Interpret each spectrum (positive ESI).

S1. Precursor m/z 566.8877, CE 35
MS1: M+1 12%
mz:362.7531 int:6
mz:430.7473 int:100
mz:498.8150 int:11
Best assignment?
Likely inorganic or metal-containing ion. (p = 0.65). It comes off at 10.7 min.

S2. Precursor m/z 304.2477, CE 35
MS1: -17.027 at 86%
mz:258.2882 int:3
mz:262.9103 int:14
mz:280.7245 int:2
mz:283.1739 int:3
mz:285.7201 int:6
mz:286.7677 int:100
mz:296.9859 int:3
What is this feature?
Ion formula probably C16H34NO4+. Another ion of the same compound would help confirm this. Much of the strong signal is not assigned to this ion. It comes off at 11.1 min.

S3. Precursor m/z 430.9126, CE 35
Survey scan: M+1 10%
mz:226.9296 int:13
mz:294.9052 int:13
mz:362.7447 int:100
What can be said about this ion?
Likely inorganic or metal-containing ion. (p = 0.65). It comes off at 10.5 min.

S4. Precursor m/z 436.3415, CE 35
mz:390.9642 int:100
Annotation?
Ion formula probably C26H46NO4+. Much of the strong signal is not assigned to this ion. It comes off at 10.8 min.

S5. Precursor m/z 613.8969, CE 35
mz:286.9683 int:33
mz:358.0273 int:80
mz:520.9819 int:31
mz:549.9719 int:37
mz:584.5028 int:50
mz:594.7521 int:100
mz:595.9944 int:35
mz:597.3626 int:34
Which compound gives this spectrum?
Likely inorganic or metal-containing ion. (p = 0.65) The spectrum may be mixed. It comes off at 11.3 min.

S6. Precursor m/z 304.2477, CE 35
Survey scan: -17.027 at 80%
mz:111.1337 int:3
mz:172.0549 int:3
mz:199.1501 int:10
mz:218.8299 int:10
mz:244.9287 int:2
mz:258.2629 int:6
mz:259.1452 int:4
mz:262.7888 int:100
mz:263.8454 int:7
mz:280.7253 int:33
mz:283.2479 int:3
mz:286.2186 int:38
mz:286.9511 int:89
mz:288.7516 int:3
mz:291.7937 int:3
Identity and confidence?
Ion formula probably C16H34NO4+. Another ion of the same compound would help confirm this. Much of the strong signal is not assigned to this ion. It comes off at 11.1 min.

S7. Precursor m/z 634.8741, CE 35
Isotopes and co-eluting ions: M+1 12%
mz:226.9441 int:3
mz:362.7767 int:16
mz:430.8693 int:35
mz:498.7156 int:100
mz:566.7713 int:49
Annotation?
Likely inorganic or metal-containing ion. (p = 0.65). It comes off at 10.6 min.

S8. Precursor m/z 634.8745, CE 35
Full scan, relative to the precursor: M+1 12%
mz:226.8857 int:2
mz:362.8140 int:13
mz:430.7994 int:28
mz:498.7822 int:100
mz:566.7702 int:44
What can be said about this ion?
Likely inorganic or metal-containing ion. (p = 0.65). It comes off at 10.6 min.

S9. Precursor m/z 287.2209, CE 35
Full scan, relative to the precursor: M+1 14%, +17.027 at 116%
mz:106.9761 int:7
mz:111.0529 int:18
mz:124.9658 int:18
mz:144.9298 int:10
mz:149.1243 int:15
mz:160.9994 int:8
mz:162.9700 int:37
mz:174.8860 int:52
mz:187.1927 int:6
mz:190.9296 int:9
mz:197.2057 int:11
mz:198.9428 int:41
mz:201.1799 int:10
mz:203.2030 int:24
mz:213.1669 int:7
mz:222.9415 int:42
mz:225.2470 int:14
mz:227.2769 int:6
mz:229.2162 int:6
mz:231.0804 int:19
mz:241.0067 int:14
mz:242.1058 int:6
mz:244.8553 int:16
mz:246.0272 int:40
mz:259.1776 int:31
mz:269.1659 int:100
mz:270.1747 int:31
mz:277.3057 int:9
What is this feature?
Ion formula probably C16H31O4+. This scan alone may not settle the call. Much of the strong signal is not assigned to this ion. It comes off at 11.1 min.

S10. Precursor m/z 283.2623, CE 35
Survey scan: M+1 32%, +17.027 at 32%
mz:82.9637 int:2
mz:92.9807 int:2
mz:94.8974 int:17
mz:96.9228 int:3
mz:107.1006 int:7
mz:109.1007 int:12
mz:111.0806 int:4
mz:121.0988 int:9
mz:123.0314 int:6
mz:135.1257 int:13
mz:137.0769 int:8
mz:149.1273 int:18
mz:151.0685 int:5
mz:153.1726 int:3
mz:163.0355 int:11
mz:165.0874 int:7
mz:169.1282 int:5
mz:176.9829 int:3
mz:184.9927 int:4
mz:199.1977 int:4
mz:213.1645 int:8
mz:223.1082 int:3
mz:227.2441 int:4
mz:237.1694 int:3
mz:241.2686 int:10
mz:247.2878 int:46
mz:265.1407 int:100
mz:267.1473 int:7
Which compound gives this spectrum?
Ion formula probably C18H35O2+. This scan alone may not settle the call. Much of the strong signal is not assigned to this ion. It comes off at 10.3 min.

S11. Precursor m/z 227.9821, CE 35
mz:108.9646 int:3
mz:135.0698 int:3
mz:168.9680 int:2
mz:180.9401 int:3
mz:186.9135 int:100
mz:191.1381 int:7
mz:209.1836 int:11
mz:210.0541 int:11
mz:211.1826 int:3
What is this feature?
Likely inorganic or metal-containing ion. This scan alone may not settle the call. (p = 0.78) The spectrum may be mixed. It comes off at 10.9 min.

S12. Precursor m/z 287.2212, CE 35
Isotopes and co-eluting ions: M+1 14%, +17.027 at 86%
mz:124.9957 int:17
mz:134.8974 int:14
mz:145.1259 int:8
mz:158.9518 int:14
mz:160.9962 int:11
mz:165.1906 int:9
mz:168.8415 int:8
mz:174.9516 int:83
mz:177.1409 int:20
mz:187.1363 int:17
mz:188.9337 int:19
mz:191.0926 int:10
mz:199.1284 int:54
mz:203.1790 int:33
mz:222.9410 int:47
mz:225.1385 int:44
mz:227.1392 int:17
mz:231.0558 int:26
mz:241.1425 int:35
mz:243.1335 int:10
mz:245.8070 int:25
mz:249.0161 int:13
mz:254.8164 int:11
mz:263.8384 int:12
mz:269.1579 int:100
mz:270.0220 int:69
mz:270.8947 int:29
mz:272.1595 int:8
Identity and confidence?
Ion formula probably C16H31O4+. This scan alone may not settle the call. Much of the strong signal is not assigned to this ion. It comes off at 11.1 min.

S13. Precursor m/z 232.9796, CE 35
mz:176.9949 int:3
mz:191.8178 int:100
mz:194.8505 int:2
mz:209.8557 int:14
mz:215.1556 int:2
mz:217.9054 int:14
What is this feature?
Likely inorganic or metal-containing ion. This scan alone may not settle the call. (p = 0.78). It comes off at 11.2 min.

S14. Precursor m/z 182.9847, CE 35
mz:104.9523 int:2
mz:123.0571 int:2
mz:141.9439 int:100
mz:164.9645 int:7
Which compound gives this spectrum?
Likely inorganic or metal-containing ion. (p = 0.65). It comes off at 11.1 min.

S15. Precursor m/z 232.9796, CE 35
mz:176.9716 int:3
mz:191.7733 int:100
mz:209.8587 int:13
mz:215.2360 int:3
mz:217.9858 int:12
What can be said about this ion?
Likely inorganic or metal-containing ion. (p = 0.65). It comes off at 11.2 min.

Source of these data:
MS platform: LTQ-FT (Thermo Fisher Scientific)
Sample: a blank or control run
Study: LC-MS analysis of parsley
